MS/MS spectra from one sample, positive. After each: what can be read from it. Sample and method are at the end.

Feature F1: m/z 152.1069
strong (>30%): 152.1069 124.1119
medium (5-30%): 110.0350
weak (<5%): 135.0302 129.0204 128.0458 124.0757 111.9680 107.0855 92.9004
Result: Best ion formula, uncertain: C9H14NO+. tR 25 s.
Peak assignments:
- 107.0855 C8H11+ (CH3NO lost)
- 124.0757 C7H10NO+ (C2H4 lost)
- 124.1119 C8H14N+ (CO lost)
- 152.1069 C9H14NO+ (precursor)

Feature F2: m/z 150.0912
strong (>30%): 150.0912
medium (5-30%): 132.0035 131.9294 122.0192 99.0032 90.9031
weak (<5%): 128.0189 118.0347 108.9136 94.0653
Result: The ion is C9H12NO+. This scan alone may not settle the call. tR 25 s.

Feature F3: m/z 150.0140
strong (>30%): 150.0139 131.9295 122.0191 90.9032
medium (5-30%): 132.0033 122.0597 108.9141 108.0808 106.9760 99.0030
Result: Precursor loses H2O to 132.0033, CO to 122.0191. No formula scored well. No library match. tR 25 s.

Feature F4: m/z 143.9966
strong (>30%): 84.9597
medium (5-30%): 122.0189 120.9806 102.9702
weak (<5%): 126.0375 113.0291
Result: Likely inorganic or metal-containing ion. tR 27 s.

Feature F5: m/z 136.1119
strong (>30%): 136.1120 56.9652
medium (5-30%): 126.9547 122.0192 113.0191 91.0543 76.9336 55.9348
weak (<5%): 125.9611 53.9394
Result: Best ion formula, uncertain: C9H14N+. tR 28 s.

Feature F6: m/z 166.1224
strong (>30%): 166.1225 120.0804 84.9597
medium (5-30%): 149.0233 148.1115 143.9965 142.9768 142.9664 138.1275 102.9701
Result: The ion is C10H16NO+. tR 31 s.

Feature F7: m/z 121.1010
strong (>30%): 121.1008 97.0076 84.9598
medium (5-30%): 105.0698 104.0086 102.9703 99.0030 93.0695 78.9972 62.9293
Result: Best ion formula, uncertain: C9H13+. Much of the strong signal is not assigned to this ion. tR 33 s.

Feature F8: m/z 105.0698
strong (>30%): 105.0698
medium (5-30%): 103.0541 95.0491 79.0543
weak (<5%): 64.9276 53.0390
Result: The ion is C8H9+. tR 37 s.

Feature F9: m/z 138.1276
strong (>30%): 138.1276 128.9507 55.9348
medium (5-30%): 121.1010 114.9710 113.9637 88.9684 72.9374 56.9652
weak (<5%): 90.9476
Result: The ion is C9H16N+. This scan alone may not settle the call. tR 48 s.

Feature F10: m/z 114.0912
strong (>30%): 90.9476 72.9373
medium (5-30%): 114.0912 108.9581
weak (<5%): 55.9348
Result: Best ion formula, uncertain: C6H12NO+. Much of the strong signal is not assigned to this ion. tR 54 s.

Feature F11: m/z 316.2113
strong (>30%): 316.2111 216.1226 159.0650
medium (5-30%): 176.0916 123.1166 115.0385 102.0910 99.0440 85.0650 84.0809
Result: Tentatively COC(=O)CCC(=O)OCCN1C(C)(C)CC(O)CC1(C)C (C16H29NO5, [M+H]+). tR 84 s.
Possible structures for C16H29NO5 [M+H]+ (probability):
- COC(=O)CCC(=O)OCCN1C(C)(C)CC(O)CC1(C)C, p=65%
- C=C(CC(=O)OC)OOCCN1C(C)(C)CC(O)CC1(C)C, p=6%
- COC(=O)CCC(=O)OCCN1C(C)(C)CCC(O)C1(C)C, p=3%
- none of these, p=26%
Peak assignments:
- 84.0809 C5H10N+
- 85.0650 C5H9O+
- 99.0440 C5H7O2+
- 102.0910 C5H12NO+
- 115.0385 C5H7O3+
- 123.1166 C9H15+
- 159.0650 C7H11O4+
- 176.0916 C7H14NO4+
- 216.1226 C10H18NO4+
- 316.2111 C16H30NO5+ (precursor)

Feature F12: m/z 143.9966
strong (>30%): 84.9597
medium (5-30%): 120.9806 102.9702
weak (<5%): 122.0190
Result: Likely inorganic or metal-containing ion. tR 93 s.

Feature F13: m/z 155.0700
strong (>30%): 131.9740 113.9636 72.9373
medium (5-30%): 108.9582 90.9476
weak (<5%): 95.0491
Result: The ion is C8H11O3+. Much of the strong signal is not assigned to this ion. tR 130 s.

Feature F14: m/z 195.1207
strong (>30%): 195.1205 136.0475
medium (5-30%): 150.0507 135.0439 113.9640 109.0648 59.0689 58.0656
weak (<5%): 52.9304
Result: Precursor loses C3H9N to 136.0475. No formula scored well. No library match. tR 132 s.

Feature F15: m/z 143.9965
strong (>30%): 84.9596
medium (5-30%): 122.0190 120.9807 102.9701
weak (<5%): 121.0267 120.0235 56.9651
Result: Likely inorganic or metal-containing ion. tR 138 s.

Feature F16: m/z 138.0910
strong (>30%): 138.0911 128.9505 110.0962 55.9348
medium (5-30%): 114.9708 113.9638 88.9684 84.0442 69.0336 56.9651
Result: The ion is C8H12NO+. tR 140 s.

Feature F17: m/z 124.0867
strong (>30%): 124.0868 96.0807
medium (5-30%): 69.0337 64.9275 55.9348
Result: Likely formula C6H9N3 ([M+H]+, ion C6H10N3+). tR 159 s.

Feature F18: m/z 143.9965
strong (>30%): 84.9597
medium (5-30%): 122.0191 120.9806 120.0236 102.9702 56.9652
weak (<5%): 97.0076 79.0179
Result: Likely inorganic or metal-containing ion. tR 161 s.

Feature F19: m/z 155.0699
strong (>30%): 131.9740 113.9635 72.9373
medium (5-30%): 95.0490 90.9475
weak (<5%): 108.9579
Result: The ion is C8H11O3+. Possibly formed in the source. Much of the strong signal is not assigned to this ion. tR 162 s.

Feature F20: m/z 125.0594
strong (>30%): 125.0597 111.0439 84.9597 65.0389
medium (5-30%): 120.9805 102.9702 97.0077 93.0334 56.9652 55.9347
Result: Likely formula C7H8O2 ([M+H]+, ion C7H9O2+). This scan alone may not settle the call. tR 167 s.
Peak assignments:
- 65.0389 C5H5+ (C2H4O2 lost)
- 93.0334 C6H5O+ (CH4O lost)
- 111.0439 C6H7O2+ (CH2 lost)
- 125.0597 C7H9O2+ (precursor)

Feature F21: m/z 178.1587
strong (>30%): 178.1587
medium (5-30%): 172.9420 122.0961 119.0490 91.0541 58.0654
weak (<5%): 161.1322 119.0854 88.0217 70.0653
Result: Likely formula C12H19N ([M+H]+, ion C12H20N+). tR 171 s.
Peak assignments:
- 58.0654 C3H8N+
- 70.0653 C4H8N+
- 91.0541 C7H7+ (C5H13N lost)
- 119.0854 C9H11+ (C3H9N lost)
- 122.0961 C8H12N+ (C4H8 lost)
- 161.1322 C12H17+ (NH3 lost)
- 178.1587 C12H20N+ (precursor)

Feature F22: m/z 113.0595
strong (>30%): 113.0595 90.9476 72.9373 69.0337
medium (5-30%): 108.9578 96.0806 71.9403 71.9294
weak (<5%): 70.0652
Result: The ion is C6H9O2+. This scan alone may not settle the call. Much of the strong signal is not assigned to this ion. tR 174 s.

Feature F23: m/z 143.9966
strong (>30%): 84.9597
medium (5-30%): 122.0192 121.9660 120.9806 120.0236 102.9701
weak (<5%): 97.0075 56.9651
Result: Likely inorganic or metal-containing ion. tR 183 s.

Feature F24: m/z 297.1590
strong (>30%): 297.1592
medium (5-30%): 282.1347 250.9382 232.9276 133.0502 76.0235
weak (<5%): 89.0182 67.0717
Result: Best ion formula, uncertain: C18H21N2O2+. This scan alone may not settle the call. tR 185 s.

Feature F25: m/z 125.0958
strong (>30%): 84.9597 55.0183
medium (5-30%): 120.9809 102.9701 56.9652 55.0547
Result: The ion is C8H13O+. Much of the strong signal is not assigned to this ion. tR 189 s.

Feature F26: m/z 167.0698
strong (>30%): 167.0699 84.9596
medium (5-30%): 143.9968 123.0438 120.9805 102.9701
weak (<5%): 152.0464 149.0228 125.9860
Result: The ion is C9H11O3+. This scan alone may not settle the call. Much of the strong signal is not assigned to this ion. tR 197 s.

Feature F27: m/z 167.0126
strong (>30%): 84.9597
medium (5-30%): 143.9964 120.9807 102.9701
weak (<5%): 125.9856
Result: Likely inorganic or metal-containing ion. tR 210 s.

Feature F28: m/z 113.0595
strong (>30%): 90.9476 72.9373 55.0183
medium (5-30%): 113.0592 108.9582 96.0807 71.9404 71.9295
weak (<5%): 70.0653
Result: The ion is C6H9O2+. This scan alone may not settle the call. Much of the strong signal is not assigned to this ion. tR 212 s.

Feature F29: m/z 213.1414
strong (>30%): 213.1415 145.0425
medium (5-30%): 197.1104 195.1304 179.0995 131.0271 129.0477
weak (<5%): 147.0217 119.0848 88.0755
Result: Precursor loses H2O to 195.1304. No formula scored well. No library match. tR 217 s.

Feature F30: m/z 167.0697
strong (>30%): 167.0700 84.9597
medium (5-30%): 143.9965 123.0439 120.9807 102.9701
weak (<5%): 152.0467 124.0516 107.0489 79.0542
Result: The ion is C9H11O3+. This scan alone may not settle the call. Much of the strong signal is not assigned to this ion. tR 220 s.

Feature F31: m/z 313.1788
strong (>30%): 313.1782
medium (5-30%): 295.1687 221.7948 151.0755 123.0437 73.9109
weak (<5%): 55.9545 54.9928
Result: Best ion formula, uncertain: C20H25O3+. tR 241 s.
Possible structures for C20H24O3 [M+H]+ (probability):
- 2-Hydroxyethinylestradiol, C#CC1(O)CCC2C3CCc4cc(O)c(O)cc4C3CCC21C, p=11%
- none of these, p=89%
Peak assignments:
- 123.0437 C7H7O2+
- 151.0755 C9H11O2+
- 295.1687 C20H23O2+ (H2O lost)
- 313.1782 C20H25O3+ (precursor)

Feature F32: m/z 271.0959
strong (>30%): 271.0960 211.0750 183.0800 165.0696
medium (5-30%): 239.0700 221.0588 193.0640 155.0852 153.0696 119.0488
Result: Tentatively COc1cc(C=Cc2ccc(O)c(C=O)c2)ccc1O or a related isomer (C16H14O4, [M+H]+). Class: Stilbenes. tR 248 s.
Possible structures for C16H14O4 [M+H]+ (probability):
- COc1cc(C=Cc2ccc(O)c(C=O)c2)ccc1O, p=12%
- COc1cc(C=Cc2ccc(O)cc2)cc(C=O)c1O (in silico), p=5%
- none of these, p=83%
Peak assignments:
- 119.0488 C8H7O+
- 153.0696 C12H9+
- 155.0852 C12H11+
- 165.0696 C13H9+
- 183.0800 C13H11O+ (C3H4O3 lost)
- 193.0640 C14H9O+ (C2H6O3 lost)
- 211.0750 C14H11O2+ (C2H4O2 lost)
- 221.0588 C15H9O2+ (CH6O2 lost)
- 239.0700 C15H11O3+ (CH4O lost)
- 271.0960 C16H15O4+ (precursor)

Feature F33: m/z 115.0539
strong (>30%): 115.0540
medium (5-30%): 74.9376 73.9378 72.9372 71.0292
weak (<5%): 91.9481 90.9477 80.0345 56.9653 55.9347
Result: Likely inorganic or metal-containing ion. This scan alone may not settle the call. tR 264 s.

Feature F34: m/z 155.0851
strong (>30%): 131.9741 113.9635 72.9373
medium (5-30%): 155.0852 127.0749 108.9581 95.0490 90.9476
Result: Best ion formula, uncertain: C12H11+. Possibly formed in the source. Much of the strong signal is not assigned to this ion. tR 265 s.

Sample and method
Source given for the study: environmental samples
Instrument: Q Exactive
Method: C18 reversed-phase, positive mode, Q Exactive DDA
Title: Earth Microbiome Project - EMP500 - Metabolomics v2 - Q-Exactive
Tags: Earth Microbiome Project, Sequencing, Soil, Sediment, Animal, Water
